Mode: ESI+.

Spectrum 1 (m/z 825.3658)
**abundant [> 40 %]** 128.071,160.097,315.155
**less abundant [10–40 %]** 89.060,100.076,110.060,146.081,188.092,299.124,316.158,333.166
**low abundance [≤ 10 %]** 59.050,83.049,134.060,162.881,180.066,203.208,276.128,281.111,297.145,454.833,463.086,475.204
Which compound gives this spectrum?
Fragments with one fitting formula: 146.081 C6H12NO3+, 89.060 C4H9O2+. Elutes at 36 s.

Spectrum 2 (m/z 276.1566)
**abundant [> 40 %]** 60.045 [C2H6NO+],84.081 [C5H10N+],86.097 [C5H12N+],132.102 [C6H14NO2+]
**less abundant [10–40 %]** 70.066 [C4H8N+],72.081 [C4H10N+],100.076 [C5H10NO+],116.071 [C5H10NO2+],117.066 [C4H9N2O2+],118.086 [C5H12NO2+],120.081 [C8H10N+],129.103 [C6H13N2O+],130.087 [C6H12NO2+],143.118 [C7H15N2O+],145.061 [C5H9N2O3+],185.108,189.123 [C8H17N2O3+],231.112,233.059
**low abundance [≤ 10 %]** 74.061 [C3H8NO+],87.100,121.065 [C8H9O+],130.051,130.106,136.076 [C8H10NO+],144.122,176.929,235.169
Annotation?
C11H22N3O5+; most likely C11H21N3O5 as [M+H]+. No structure assigned. A better scan would help confirm this. (p = 0.83). Elutes at 46 s.

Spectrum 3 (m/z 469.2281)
**abundant [> 40 %]** 157.086 [C8H13O3+],199.096,217.107
**less abundant [10–40 %]** 70.065 [C4H8N+],72.081 [C4H10N+],84.045 [C4H6NO+],84.081 [C5H10N+],86.097 [C5H12N+],95.049 [C6H7O+],109.065 [C7H9O+],110.071 [C5H8N3+],116.071 [C5H10NO2+],121.065 [C8H9O+],125.059 [C7H9O2+],129.102 [C6H13N2O+],139.075 [C8H11O2+],181.086 [C10H13O3+],213.124
**low abundance [≤ 10 %]** 79.055 [C6H7+],93.070 [C7H9+],97.065 [C6H9O+],120.081 [C8H10N+],135.081 [C9H11O+],136.076 [C8H10NO+],143.118 [C7H15N2O+],163.075 [C10H11O2+],218.112,235.117
Annotation?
Ion formula probably C19H34N4NaO8+. Another ion of the same compound would help confirm this. (p = 0.71). Elutes at 112 s.

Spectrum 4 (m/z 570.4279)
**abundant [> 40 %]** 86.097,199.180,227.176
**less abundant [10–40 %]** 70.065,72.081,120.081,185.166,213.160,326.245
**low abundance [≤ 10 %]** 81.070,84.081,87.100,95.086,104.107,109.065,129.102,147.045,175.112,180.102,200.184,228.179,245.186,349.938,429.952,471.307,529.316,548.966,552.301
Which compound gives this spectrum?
Fragments with one fitting formula: 120.081 C8H10N+, 104.107 C5H14NO+, 86.097 C5H12N+, 84.081 C5H10N+, 81.070 C6H9+, 72.081 C4H10N+, 70.065 C4H8N+. Elutes at 200 s.

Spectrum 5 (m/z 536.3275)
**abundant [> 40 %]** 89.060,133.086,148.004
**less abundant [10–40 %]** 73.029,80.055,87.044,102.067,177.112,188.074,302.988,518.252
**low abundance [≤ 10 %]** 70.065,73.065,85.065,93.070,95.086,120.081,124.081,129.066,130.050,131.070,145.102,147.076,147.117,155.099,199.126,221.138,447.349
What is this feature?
Fragments with one fitting formula: 147.076 C5H11N2O3+, 120.081 C8H10N+, 95.086 C7H11+, 89.060 C4H9O2+, 87.044 C4H7O2+, 73.029 C3H5O2+. Elutes at 200 s.

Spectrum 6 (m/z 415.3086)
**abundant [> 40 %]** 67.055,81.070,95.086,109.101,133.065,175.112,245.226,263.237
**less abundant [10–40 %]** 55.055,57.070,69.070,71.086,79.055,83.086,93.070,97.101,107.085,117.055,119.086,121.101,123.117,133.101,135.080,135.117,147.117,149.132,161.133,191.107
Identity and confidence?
Fragments with one fitting formula: 161.133 C12H17+, 149.132 C11H17+, 147.117 C11H15+, 135.117 C10H15+, 133.101 C10H13+, 123.117 C9H15+, 119.086 C9H11+, 117.055 C5H9O3+, 109.101 C8H13+, 107.085 C8H11+, 97.101 C7H13+, 95.086 C7H11+, 93.070 C7H9+, 83.086 C6H11+, 81.070 C6H9+, 79.055 C6H7+, 71.086 C5H11+, 69.070 C5H9+, 67.055 C5H7+, 57.070 C4H9+, 55.055 C4H7+. Elutes at 307 s.

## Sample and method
Species: Mus musculus
MS platform: Q Exactive
Preparation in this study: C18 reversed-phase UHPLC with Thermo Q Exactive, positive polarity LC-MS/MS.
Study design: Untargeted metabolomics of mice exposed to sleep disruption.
Run details: strain: C57BL/6N; treatment: sleep disruption (group not specified); method: C18 reversed-phase UHPLC, positive mode, Q Exactive
Dataset: ONR MouseStudy
MassIVE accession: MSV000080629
